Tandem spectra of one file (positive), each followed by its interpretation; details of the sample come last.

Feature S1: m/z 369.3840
below 10%: [323.3070 220.9349 317.8760 91.8932 86.0968 95.0856 124.0875 82.8824 115.1506 225.1693 134.8761]
10-50%: [306.2789 90.9768]
above 50% of base peak: [324.3267 [C21H42NO+ (C2H7N lost)] 369.3853 [C23H49N2O+ precursor]]
Interpretation: Ion formula probably C23H49N2O+. The call may need more than this one scan. (p = 0.76). tR 13.0 min.
Possible structures for C23H48N2O [M+H]+ (probability): Stearamidopropyl dimethylamine, CCCCCCCCCCCCCCCCCC(=O)NCCCN(C)C: 0.56 | none of these: 0.44

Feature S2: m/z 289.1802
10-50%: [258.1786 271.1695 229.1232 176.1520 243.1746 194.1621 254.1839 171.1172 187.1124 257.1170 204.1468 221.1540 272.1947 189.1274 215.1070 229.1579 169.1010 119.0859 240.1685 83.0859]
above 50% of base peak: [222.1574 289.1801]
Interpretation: Ion formula probably C18H25O3+. tR 9.7 min.

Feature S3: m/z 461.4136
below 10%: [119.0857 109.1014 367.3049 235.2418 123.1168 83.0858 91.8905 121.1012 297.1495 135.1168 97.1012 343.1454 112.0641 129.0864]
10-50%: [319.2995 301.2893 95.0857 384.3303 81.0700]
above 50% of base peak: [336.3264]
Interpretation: Small ions: 123.1168 C9H15+, 119.0857 C9H11+, 109.1014 C8H13+, 95.0857 C7H11+, 81.0700 C6H9+. Formula: undetermined. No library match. tR 11.8 min.

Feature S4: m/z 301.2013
below 10%: [93.0701 [C7H9+] 283.1695]
10-50%: [181.1588 [C12H21O+] 269.1180 111.0442 [C6H7O2+] 191.1069 241.1228 209.1534 [C13H21O2+ (C3H8O3 lost)] 269.0933 241.0990 95.0856 [C7H11+] 129.0548 [C6H9O3+] 81.0701 [C6H9+] 245.0626 163.1483 [C12H19+] 121.1011 [C9H13+] 101.0597 [C5H9O2+] 241.1591 240.2330 173.1324 [C13H17+]]
above 50% of base peak: [255.1588 [C14H23O4+ (C2H6O lost)] 237.1485 [C14H21O3+ (C2H8O2 lost)]]
Interpretation: Likely formula C16H28O5 ([M+H]+, ion C16H29O5+). (p = 0.83). tR 9.9 min.

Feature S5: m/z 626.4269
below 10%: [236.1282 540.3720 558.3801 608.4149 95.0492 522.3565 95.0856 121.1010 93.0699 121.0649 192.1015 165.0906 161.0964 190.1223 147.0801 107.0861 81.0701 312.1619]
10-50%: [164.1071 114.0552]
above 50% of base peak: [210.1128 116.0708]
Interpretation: Small ions: 164.1071 C10H14NO+, 116.0708 C5H10NO2+, 114.0552 C5H8NO2+, 95.0492 C6H7O+. Formula: undetermined. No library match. tR 9.5 min.

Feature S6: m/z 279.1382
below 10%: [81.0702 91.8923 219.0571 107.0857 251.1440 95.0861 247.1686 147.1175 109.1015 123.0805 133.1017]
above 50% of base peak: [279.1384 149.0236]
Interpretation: Ion formula probably C19H19O2+. The call may need more than this one scan. tR 10.6 min.

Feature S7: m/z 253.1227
below 10%: [133.1014 [C10H13+] 95.0856 [C7H11+] 207.0806 [C15H11O+ (C2H6O lost)] 137.0966 [C9H13O+] 123.0803 [C8H11O+] 81.0702 [C6H9+] 193.1013 [C15H13+ (C2H4O2 lost)] 105.0700 [C8H9+] 93.0703 [C7H9+] 107.0856 [C8H11+] 147.1177 165.0914 [C10H13O2+ (C7H4 lost)] 105.0340 [C7H5O+]]
10-50%: [221.1540 175.1484 203.1435 185.1329 119.0858 [C9H11+] 193.1591]
above 50% of base peak: [235.1122 [C17H15O+ (H2O lost)] 253.1224 [C17H17O2+ precursor] 175.0757 [C11H11O2+ (C6H6 lost)]]
Interpretation: Likely formula C17H16O2 ([M+H]+, ion C17H17O2+). (p = 0.88). tR 9.7 min.

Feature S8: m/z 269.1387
10-50%: [81.0702 [C6H9+] 135.1170 [C10H15+] 251.2017 107.0857 [C8H11+] 97.1014 [C7H13+] 83.0495 [C5H7O+] 209.1178 [C12H17O3+ (C2H4O2 lost)] 93.0700 [C7H9+] 251.1431 83.0857 [C6H11+] 119.0857 [C9H11+] 215.1799 133.1013 [C10H13+] 163.1490 [C12H19+] 209.0965 209.1333 213.1298]
above 50% of base peak: [121.1013 [C9H13+] 109.1014 [C8H13+] 95.0856 [C7H11+] 149.1328 [C11H17+] 123.1170 [C9H15+]]
Interpretation: Ion formula probably C14H21O5+. The call may need more than this one scan. (p = 0.76). tR 10.0 min.

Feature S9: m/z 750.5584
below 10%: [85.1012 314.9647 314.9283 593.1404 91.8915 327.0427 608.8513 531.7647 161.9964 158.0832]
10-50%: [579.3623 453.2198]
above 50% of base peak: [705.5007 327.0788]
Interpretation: Precursor loses C2H7N to 705.5007. Small ions: 85.1012 C6H13+. Formula: undetermined. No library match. tR 11.9 min.

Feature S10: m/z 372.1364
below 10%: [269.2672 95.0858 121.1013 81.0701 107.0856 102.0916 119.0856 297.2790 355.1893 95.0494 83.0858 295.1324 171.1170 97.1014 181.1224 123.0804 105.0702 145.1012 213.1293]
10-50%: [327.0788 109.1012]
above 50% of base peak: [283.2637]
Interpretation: Precursor loses C2H7N to 327.0788. Small ions: 121.1013 C9H13+, 119.0856 C9H11+, 109.1012 C8H13+, 107.0856 C8H11+, 102.0916 C5H12NO+, 95.0858 C7H11+, 81.0701 C6H9+. Formula: undetermined. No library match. tR 10.1 min.

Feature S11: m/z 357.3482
below 10%: [339.1960 95.0856 81.0701 297.1483 109.1013 253.0682 107.0856 325.1452 237.1274 195.1174 325.1807 269.1545 119.0858 339.2331 279.1381 311.2020 297.1829 339.1589 149.0970 283.1338]
10-50%: [357.3489 [C21H45N2O2+ precursor]]
above 50% of base peak: [296.2953 [C19H38NO+ (C2H7NO lost)]]
Interpretation: Likely formula C21H44N2O2 ([M+H]+, ion C21H45N2O2+). (p = 0.85). tR 9.8 min.
Possible structures for C21H44N2O2 [M+H]+ (probability): 3-(hexadecanoylamino)-N,N-dimethylpropan-1-amine oxide, CCCCCCCCCCCCCCCC(=O)NCCC[N+](C)(C)[O-]: 0.43 | N-[3-(2-hydroxyethylamino)propyl]hexadecanamide, CCCCCCCCCCCCCCCC(=O)NCCCNCCO: 0.03 | none of these: 0.54

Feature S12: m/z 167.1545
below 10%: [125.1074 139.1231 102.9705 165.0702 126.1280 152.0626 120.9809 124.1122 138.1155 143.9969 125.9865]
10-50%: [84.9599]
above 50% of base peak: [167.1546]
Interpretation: Ion formula probably C10H19N2+. The call may need more than this one scan. tR 9.5 min.

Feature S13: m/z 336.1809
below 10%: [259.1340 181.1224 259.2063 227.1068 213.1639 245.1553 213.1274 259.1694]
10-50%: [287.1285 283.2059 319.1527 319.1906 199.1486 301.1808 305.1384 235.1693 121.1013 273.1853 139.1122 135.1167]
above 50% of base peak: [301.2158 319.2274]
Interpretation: Likely formula C18H22O5 ([M+NH4]+, ion C18H26NO5+). Much of the strong signal is not assigned to this ion. tR 9.6 min.

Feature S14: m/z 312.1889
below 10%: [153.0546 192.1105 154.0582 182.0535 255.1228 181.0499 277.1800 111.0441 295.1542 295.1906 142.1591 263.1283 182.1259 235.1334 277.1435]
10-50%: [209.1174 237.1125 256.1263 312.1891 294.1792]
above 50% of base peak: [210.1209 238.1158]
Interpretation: Ion formula probably C17H27O5+. What was isolated is the M+1 isotope of that ion. tR 9.2 min.

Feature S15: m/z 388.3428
below 10%: [214.1803 [C12H24NO2+] 83.0859 [C6H11+] 107.0857 [C8H11+] 121.1015 [C9H13+] 371.1856 352.3225 [C22H42NO2+ (2 H2O lost)] 135.1168 [C10H15+] 371.2244 161.1324 [C12H17+] 123.1169 [C9H15+] 133.1013 [C10H13+] 147.1171 [C11H15+] 317.2848 [C22H37O+ (H9NO3 lost)] 97.1012 [C7H13+] 93.0699 [C7H9+] 228.1959 [C13H26NO2+]]
10-50%: [388.3434 [C22H46NO4+ precursor] 95.0857 [C7H11+] 335.2950 [C22H39O2+ (2 H2O + NH3 lost)] 81.0702 [C6H9+] 109.1014 [C8H13+]]
above 50% of base peak: [269.2479 [C17H33O2+]]
Interpretation: Ion formula probably C22H46NO4+. (p = 0.58). tR 9.7 min.

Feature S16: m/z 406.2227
below 10%: [119.0855 [C9H11+] 375.1796 161.0961 [C11H13O+] 191.1057 269.1546 [C18H21O2+] 133.1013 [C10H13+] 265.1578 353.1750 [C22H25O4+ (2 H2O + NH3 lost)]]
10-50%: [389.1936 357.1696 [C21H25O5+ (CH7NO lost)] 179.1070 [C11H15O2+] 329.1744 [C20H25O4+ (C2H7NO2 lost)] 371.1833 311.1649 [C20H23O3+ (C2H9NO3 lost)] 343.1905 [C21H27O4+ (CH5NO2 lost)] 223.1328 [C13H19O3+] 135.0809 [C9H11O+] 371.2232 325.1790 297.1491 [C19H21O3+] 283.1696 [C19H23O2+]]
above 50% of base peak: [207.1018 [C12H15O3+]]
Interpretation: Likely formula C22H28O6 ([M+NH4]+, ion C22H32NO6+). (p = 0.72). tR 9.3 min.
Possible structures for C22H28O6 [M+NH4]+ (probability): Quassin, COC1=CC(C)C2CC3OC(=O)CC4C(C)=C(OC)C(=O)C(C2(C)C1=O)C34C: 0.24 | none of these: 0.76

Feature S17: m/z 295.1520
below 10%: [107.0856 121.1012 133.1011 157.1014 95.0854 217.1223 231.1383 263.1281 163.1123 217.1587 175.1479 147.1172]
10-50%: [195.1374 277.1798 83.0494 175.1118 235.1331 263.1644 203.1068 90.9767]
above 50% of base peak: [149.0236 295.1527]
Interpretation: The ion is C14H24NaO5+. Another ion of the same compound would help confirm this. tR 9.1 min.

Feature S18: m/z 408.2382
10-50%: [345.2063 [C21H29O4+ (CH5NO2 lost)] 359.1484 331.1909 [C20H27O4+ (C2H7NO2 lost)] 313.1794 [C20H25O3+ (C2H9NO3 lost)] 341.1751 [C21H25O4+ (CH9NO2 lost)] 331.1537 [C19H23O5+ (C3H11NO lost)] 195.1221 [C8H19O5+] 299.1642 [C19H23O3+] 121.1013 [C9H13+] 119.0858 [C9H11+] 271.1336 211.1120 [C15H15O+] 189.0914 [C12H13O2+] 95.0857 [C7H11+] 281.1544 [C19H21O2+] 391.1716 285.1854 [C19H25O2+] 299.1277 241.1224]
above 50% of base peak: [391.2124 [C22H31O6+ (NH3 lost)] 373.2032 359.1858 [C21H27O5+ (CH7NO lost)]]
Interpretation: [M+NH4]+ of C22H30O6; a weak lead is COc1c(C(C)C)c(O)c(O)c2c1C(OC)C1OC(=O)C23CCCC(C)(C)C13 or something close to it. (p = 0.51). tR 9.5 min.

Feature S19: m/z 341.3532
below 10%: [159.0811 109.1015 [C8H13+] 95.0855 81.0700 213.1420 121.1016 123.1169 119.0855 323.2019 185.0963 123.0803 107.0859 133.1012 217.1232 281.1528 86.0967 267.1380 109.0651 235.1490 83.0859]
above 50% of base peak: [296.2952 [C19H38NO+ (C2H7N lost)] 341.3535 [C21H45N2O+ precursor]]
Interpretation: [M+H]+ of C21H44N2O; a weak lead is N-[3-(dimethylamino)propyl]hexadecanamide, CCCCCCCCCCCCCCCC(=O)NCCCN(C)C or something close to it. (p = 0.54). tR 10.0 min.
Possible structures for C21H44N2O [M+H]+ (probability): N-[3-(dimethylamino)propyl]hexadecanamide, CCCCCCCCCCCCCCCC(=O)NCCCN(C)C: 0.54 | none of these: 0.46

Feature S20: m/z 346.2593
10-50%: [304.2639 88.0758 283.1696 81.0701 [C6H9+] 107.0856 [C8H11+] 297.2077 133.1015 [C10H13+] 311.1625 329.2125 109.1013 [C8H13+] 119.0856 [C9H11+] 229.1988 113.0600 [C6H9O2+] 159.1170 [C12H15+] 122.0813 251.1438]
above 50% of base peak: [298.3105 269.1179 329.1753 269.1537 279.1951 [C17H27O3+ (CH9NO2 lost)] 95.0857 [C7H11+]]
Interpretation: Ion formula probably C18H36NO5+. This scan alone may not settle the call. (p = 0.79). tR 9.8 min.

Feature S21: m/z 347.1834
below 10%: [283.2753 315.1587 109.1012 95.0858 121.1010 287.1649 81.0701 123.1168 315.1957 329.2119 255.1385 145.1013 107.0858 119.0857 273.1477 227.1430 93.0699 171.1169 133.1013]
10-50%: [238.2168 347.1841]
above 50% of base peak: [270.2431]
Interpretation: Ion formula probably C18H28NaO5+. Another ion of the same compound would help confirm this. Much of the strong signal is not assigned to this ion. tR 10.0 min.

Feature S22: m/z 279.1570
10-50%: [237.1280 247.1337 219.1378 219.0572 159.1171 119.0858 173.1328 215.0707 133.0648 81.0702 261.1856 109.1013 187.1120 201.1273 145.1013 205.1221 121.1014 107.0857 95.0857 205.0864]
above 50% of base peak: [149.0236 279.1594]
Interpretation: Small ions: 121.1014 C9H13+, 109.1013 C8H13+, 107.0857 C8H11+, 95.0857 C7H11+, 81.0702 C6H9+. Formula: undetermined. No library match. tR 9.5 min.

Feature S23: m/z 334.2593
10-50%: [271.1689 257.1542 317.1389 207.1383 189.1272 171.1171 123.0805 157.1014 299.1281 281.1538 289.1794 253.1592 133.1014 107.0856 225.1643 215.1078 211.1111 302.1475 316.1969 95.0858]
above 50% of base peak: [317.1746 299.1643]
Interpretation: Ion formula probably C17H36NO5+. The call may need more than this one scan. Much of the strong signal is not assigned to this ion. tR 8.9 min.

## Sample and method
Source given for the study: Ocean Environmental Samples
Instrument: Q Exactive
Method: Q Exactive
Study: 220420 EcoHABMBARI0421 EnvMetabOrbi
